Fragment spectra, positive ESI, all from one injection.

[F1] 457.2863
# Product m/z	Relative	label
457.2855	291	C28H42O3P+ precursor
403.2307	428
402.2269	2715
401.2234	10000	C24H34O3P+ (C4H8 lost)
347.1687	207
346.1644	1500
345.1609	6440	C20H26O3P+ (C8H16 lost)
290.1018	684
289.0984	3831	C16H18O3P+ (C12H24 lost)
74.0970	977
57.0705	1805	C4H9+
Assignment: Tentative composition C28H42O3P+. RT 629 s.
Structure candidates for C28H41O3P [M+H]+, most likely first: CC(C)(C)c1cc(C(C)(C)C)c2op(O)oc3c(C(C)(C)C)cc(C(C)(C)C)cc3c2c1 (0.27) | other (0.73)

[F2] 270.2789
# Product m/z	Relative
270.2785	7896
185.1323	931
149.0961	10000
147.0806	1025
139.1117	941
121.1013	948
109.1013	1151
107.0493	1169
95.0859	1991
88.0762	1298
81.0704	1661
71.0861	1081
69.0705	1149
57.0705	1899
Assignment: Tentative composition C17H36NO+. This scan alone may not settle the call. RT 621 s.

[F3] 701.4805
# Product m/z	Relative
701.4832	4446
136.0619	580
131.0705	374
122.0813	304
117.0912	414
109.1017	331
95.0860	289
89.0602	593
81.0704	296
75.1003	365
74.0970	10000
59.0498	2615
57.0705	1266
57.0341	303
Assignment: The ion is C36H70NaO11+. Another ion of the same compound would help confirm this. Some main peaks are unassigned, so the spectrum may be mixed. RT 623 s.

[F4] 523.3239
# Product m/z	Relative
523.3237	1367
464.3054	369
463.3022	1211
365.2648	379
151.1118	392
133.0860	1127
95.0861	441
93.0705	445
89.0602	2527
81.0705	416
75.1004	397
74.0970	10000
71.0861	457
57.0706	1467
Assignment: Likely formula C27H48O8 ([M+Na]+, ion C27H48NaO8+). Some main peaks are unassigned, so the spectrum may be mixed. RT 628 s.

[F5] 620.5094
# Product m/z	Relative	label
253.1943	239
122.0813	2881	C4H12NO3+
121.1014	214
109.1015	293
107.0858	232
104.0710	561	C4H10NO2+
95.0859	358
93.0703	207
81.0704	318
75.1003	432
74.0970	10000	C4H12N+
69.0705	233
59.0498	417	C3H7O+
57.0705	1127	C4H9+
Assignment: Tentative composition C34H70NO8+. Another ion of the same compound would help confirm this. RT 627 s.

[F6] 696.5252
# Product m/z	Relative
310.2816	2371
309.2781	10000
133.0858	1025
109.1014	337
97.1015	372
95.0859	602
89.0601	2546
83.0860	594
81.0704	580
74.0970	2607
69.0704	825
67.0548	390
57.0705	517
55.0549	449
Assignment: The ion is C36H74NO11+. RT 622 s.

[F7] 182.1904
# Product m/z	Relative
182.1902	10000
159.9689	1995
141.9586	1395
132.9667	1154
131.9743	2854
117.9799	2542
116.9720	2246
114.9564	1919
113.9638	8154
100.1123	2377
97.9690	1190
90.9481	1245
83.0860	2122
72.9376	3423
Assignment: Likely formula C12H23N ([M+H]+, ion C12H24N+). Some main peaks are unassigned, so the spectrum may be mixed. RT 620 s.

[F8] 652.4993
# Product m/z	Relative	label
357.2035	1801
341.2093	482
316.1988	2629
315.1953	10000	C20H27O3+
310.2822	716
309.2786	2996	C20H37O2+
253.1947	516	C19H25+
161.0963	602	C11H13O+
109.1015	463	C8H13+
95.0859	631	C7H11+
89.0602	658
81.0704	524	C6H9+
74.0971	5894
57.0706	757	C4H9+
Assignment: The ion is C34H70NO10+. Likely class: Fatty Acyls. This scan alone may not settle the call. RT 625 s.

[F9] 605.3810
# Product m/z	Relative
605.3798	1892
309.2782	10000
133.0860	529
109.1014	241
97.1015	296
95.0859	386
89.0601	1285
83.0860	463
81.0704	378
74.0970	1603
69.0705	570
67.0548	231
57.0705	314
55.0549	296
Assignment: By mass alone: 89.0601 C4H9O2+, 74.0970 C4H12N+, 69.0705 C5H9+. RT 624 s.

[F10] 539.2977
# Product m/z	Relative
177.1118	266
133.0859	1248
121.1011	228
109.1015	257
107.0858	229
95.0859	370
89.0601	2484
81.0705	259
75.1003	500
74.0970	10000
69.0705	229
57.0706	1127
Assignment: The ion is C27H48KO8+. Another ion of the same compound would help confirm this. Some main peaks are unassigned, so the spectrum may be mixed. RT 627 s.

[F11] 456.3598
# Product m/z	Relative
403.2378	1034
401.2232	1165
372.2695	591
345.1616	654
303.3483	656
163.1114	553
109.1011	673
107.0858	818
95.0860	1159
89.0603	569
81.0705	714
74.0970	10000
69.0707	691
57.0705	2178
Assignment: Ranked ion formulas (unconfirmed): C26H51NO3P+ 0.14. By mass alone: 109.1011 C8H13+, 107.0858 C8H11+, 95.0860 C7H11+, 89.0603 C4H9O2+, 81.0705 C6H9+, 74.0970 C4H12N+. RT 632 s.

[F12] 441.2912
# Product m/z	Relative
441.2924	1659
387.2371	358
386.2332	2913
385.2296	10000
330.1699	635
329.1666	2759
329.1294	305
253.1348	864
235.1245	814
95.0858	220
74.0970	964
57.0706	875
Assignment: Losses from the precursor: C4H8 to 385.2296. By mass alone: 74.0970 C4H12N+. RT 623 s.

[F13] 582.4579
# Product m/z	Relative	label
329.2118	310
283.2630	593	C18H35O2+
269.1897	638	C19H25O+
186.1488	653	C10H20NO2+
161.0959	304
154.1224	406	C9H16NO+
133.0861	728
109.1015	398
95.0859	476	C7H11+
89.0602	1553	C4H9O2+
81.0704	428	C6H9+
75.1002	411
74.0970	10000
57.0706	1309	C4H9+
Assignment: The ion is C30H64NO9+. This scan alone may not settle the call. RT 622 s.

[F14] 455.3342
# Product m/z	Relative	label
455.3340	10000	C24H48NaO6+ precursor
177.1638	79	C13H21+
137.0598	109	C8H9O2+
121.1013	100
112.0760	391
109.1013	137	C8H13+
107.0859	123	C8H11+
95.0858	185	C7H11+
93.0703	103	C7H9+
83.0859	83	C6H11+
81.0704	169	C6H9+
74.0970	914
69.0705	131	C5H9+
57.0706	293	C4H9+
Assignment: Tentative composition C24H48NaO6+. Another ion of the same compound would help confirm this. RT 624 s.

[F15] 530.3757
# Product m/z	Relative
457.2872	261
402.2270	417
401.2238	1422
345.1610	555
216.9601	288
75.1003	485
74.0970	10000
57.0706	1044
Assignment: Ranked ion formulas (unconfirmed): C32H53NO3P+ 0.18. By mass alone: 74.0970 C4H12N+. RT 630 s.

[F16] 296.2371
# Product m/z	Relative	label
296.2372	10000	C21H30N+ precursor
253.1949	789	C19H25+ (C2H5N lost)
211.1478	318	C16H19+ (C5H11N lost)
197.1171	212
196.1121	785	C14H14N+ (C7H16 lost)
182.0963	715	C13H12N+ (C8H18 lost)
181.0882	435
180.0807	349
155.0855	303	C12H11+ (C9H19N lost)
145.1013	649
134.0964	478	C9H12N+ (C12H18 lost)
74.0971	688	C4H12N+
71.0862	228	C5H11+
57.0706	433	C4H9+
Assignment: Likely formula C21H29N ([M+H]+, ion C21H30N+). RT 623 s.
Structure candidates for C21H29N [M+H]+, most likely first: C=C1CC23CC4C5C6(C)CCCC57C(C2CCCC1C37)N4C6 (0.14) | C=C1CC23CC4(C)C5C6(C)CCCC57C(C2CC1CC37)N4C6 (in silico) (0.07) | CC1N=CC23CCC4C(CC=C5C=CCCC54C)C2CCC13 (in silico) (0.04) | C=C1C=C2CCC34C5CCC(C(C)=N)C5(C)CCC3C24CC1 (0.04) | other (0.71)

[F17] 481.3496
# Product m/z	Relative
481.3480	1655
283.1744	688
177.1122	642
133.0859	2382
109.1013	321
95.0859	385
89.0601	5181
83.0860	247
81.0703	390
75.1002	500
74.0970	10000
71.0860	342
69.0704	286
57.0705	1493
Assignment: By mass alone: 89.0601 C4H9O2+, 74.0970 C4H12N+. Often a marker: 89.0601 (polyethylene glycol unit); isomers are possible. RT 628 s.

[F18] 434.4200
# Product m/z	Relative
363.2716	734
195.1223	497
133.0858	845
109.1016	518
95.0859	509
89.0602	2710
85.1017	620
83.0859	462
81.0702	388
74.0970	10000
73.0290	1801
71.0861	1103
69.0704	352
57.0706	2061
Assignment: By mass alone: 109.1016 C8H13+, 95.0859 C7H11+, 89.0602 C4H9O2+, 85.1017 C6H13+, 74.0970 C4H12N+, 71.0861 C5H11+. Often a marker: 89.0602 (polyethylene glycol unit); isomers are possible. RT 628 s.

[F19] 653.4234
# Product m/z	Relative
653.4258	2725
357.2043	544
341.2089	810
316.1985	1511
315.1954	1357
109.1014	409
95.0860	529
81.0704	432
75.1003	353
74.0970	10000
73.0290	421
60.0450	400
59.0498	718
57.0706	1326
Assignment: By mass alone: 95.0860 C7H11+, 74.0970 C4H12N+. RT 621 s.

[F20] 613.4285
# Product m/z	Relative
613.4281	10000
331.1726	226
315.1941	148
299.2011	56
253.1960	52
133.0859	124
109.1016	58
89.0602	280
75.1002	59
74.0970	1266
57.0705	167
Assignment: The ion is C32H62NaO9+. Another ion of the same compound would help confirm this. RT 624 s.

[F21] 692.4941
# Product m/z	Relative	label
469.2559	315
310.2807	258
309.2785	1211	C20H37O2+
133.1015	253
121.1014	262
117.0911	240
109.1015	307
95.0860	327
93.0703	243
81.0704	335
75.1003	476
74.0970	10000	C4H12N+
59.0498	1158	C3H7O+
57.0706	1294	C4H9+
Assignment: Tentative composition C34H71NNaO11+. Another ion of the same compound would help confirm this. RT 620 s.

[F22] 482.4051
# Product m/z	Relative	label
283.1746	642	C12H27O7+ (C13H29N lost)
217.0581	539
177.1124	633
133.0860	2617
125.0963	355
109.1013	502	C8H13+
97.1016	353
95.0858	643	C7H11+
89.0602	5461
81.0705	601	C6H9+
75.1003	438
74.0970	10000
71.0862	468	C5H11+
57.0706	1538	C4H9+
Assignment: The ion is C25H56NO7+. Likely class: Organooxygen compounds. This scan alone may not settle the call. RT 626 s.

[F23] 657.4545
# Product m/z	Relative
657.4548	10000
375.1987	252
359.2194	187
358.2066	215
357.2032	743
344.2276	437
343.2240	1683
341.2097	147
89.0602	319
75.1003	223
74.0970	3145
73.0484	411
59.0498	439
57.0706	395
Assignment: The ion is C34H66NaO10+. Another ion of the same compound would help confirm this. RT 623 s.

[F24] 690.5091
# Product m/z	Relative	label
318.2145	225
317.2109	663	C20H29O3+
301.2161	363
216.9068	232
173.1325	219
165.0973	401
164.0931	5225
150.0774	1181
133.1013	267
109.1015	222
75.1003	399
74.0970	10000
59.0498	382
57.0706	1120	C4H9+
Assignment: Tentative composition C44H68NO5+. RT 630 s.

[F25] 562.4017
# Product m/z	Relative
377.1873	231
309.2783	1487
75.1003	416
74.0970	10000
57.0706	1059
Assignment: Ranked ion formulas (unconfirmed): C33H57NO4P+ 0.23. By mass alone: 74.0970 C4H12N+. RT 628 s.

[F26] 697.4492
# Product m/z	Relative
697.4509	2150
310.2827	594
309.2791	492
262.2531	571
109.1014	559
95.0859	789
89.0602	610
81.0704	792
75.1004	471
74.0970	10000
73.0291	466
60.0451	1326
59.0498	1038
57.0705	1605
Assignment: By mass alone: 109.1014 C8H13+, 95.0859 C7H11+, 89.0602 C4H9O2+, 81.0704 C6H9+, 74.0970 C4H12N+. RT 621 s.

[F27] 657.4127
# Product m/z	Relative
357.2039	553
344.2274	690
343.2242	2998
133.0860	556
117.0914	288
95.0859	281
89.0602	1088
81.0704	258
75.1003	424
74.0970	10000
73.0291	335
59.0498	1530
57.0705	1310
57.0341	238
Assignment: The ion is C40H58NaO6+. Another ion of the same compound would help confirm this. Some main peaks are unassigned, so the spectrum may be mixed. RT 622 s.

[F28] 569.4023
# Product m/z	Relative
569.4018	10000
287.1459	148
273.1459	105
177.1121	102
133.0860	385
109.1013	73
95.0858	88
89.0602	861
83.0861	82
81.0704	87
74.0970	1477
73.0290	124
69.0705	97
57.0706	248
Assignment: The ion is C30H58NaO8+. Another ion of the same compound would help confirm this. RT 625 s.

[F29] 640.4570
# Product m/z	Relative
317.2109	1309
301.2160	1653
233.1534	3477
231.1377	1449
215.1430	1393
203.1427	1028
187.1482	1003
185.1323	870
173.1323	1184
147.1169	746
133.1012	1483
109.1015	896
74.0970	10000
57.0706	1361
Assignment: Ranked ion formulas (unconfirmed): C39H62NO6+ 0.84. If C39H62NO6+: assigned ions: 317.2109 C20H29O3+, 301.2160 C20H29O2+, 233.1534 C15H21O2+, 231.1377 C15H19O2+, 215.1430 C15H19O+, 203.1427 C14H19O+, 187.1482 C14H19+, 185.1323 C14H17+, 173.1323 C13H17+, 109.1015 C8H13+, 74.0970 C4H12N+, 57.0706 C4H9+. RT 622 s.

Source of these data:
Source given for the study: environmental samples
MS platform: Q Exactive HF
Preparation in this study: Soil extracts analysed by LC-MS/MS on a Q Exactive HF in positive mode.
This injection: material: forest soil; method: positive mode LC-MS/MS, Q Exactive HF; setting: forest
Project: Tuebingen Forest Soil Meta-Metabolome
Repository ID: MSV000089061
